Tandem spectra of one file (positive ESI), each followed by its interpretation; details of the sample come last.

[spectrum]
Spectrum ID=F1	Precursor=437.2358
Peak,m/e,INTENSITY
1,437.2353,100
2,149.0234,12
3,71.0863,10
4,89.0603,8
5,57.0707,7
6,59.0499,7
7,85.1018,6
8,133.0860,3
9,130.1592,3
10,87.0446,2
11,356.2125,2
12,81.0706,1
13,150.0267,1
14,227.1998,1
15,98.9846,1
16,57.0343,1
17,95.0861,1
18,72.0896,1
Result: By mass alone: 130.1592 C8H20N+, 95.0861 C7H11+, 89.0603 C4H9O2+, 87.0446 C4H7O2+, 85.1018 C6H13+, 81.0706 C6H9+, 71.0863 C5H11+, 59.0499 C3H7O+. Possible markers: 89.0603 (polyethylene glycol unit). RT 94.8 min.

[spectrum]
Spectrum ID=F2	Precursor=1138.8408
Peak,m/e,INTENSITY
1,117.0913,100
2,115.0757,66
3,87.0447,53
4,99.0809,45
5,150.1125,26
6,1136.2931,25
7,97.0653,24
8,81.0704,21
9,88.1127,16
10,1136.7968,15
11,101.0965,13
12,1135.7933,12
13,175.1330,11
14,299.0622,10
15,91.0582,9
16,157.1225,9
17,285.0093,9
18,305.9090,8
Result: By mass alone: 117.0913 C6H13O2+, 115.0757 C6H11O2+, 101.0965 C6H13O+, 99.0809 C6H11O+, 97.0653 C6H9O+, 88.1127 C5H14N+, 87.0447 C4H7O2+, 81.0704 C6H9+. RT 94.8 min.

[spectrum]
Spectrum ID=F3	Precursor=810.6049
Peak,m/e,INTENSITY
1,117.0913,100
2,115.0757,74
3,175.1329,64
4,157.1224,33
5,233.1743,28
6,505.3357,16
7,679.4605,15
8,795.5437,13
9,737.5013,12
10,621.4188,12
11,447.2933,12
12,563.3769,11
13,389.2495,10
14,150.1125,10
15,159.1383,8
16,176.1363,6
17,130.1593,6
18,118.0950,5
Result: By mass alone: 159.1383 C9H19O2+, 130.1593 C8H20N+, 117.0913 C6H13O2+, 115.0757 C6H11O2+. RT 94.8 min.

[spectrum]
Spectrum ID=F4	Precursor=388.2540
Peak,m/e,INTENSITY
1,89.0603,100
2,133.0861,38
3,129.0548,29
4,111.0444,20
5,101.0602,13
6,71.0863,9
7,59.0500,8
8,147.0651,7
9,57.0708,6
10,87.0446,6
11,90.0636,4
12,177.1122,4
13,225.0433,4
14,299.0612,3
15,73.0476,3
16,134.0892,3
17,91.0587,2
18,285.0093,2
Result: By mass alone: 129.0548 C6H9O3+, 111.0444 C6H7O2+, 101.0602 C5H9O2+, 89.0603 C4H9O2+, 87.0446 C4H7O2+, 71.0863 C5H11+, 59.0500 C3H7O+. Possible markers: 89.0603 (polyethylene glycol unit). RT 94.9 min.

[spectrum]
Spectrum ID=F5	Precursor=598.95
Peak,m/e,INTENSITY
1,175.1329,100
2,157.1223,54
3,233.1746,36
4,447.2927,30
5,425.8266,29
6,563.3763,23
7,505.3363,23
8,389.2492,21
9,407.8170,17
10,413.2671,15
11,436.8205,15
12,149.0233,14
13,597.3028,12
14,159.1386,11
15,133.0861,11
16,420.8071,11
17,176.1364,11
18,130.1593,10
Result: By mass alone: 159.1386 C9H19O2+, 130.1593 C8H20N+. RT 94.9 min.

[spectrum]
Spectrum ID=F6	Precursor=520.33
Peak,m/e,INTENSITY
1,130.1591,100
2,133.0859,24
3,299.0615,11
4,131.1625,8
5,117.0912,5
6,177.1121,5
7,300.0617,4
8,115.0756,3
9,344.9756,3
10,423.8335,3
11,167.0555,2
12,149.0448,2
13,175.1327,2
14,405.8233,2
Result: By mass alone: 130.1591 C8H20N+, 117.0912 C6H13O2+. RT 94.9 min.

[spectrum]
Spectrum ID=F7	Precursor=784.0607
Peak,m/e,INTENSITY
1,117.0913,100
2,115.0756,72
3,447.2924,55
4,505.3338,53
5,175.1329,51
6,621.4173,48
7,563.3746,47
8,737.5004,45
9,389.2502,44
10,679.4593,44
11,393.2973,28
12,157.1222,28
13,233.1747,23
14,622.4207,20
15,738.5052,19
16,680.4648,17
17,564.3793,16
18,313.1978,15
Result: By mass alone: 117.0913 C6H13O2+, 115.0756 C6H11O2+. RT 94.9 min.

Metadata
Organism: Theonella swinhoei
Mass spectrometer: Q Exactive
Study design: Extracts of whole Theonella swinhoei (yellow chemotype) sponge were compared with two Entotheonella-enriched cell fractions obtained by differential centrifugation. The aim is to link the sponge's polyketides and modified peptides to the Entotheonella symbiont.
Strain: yellow chemotype
Material: whole sponge
Project: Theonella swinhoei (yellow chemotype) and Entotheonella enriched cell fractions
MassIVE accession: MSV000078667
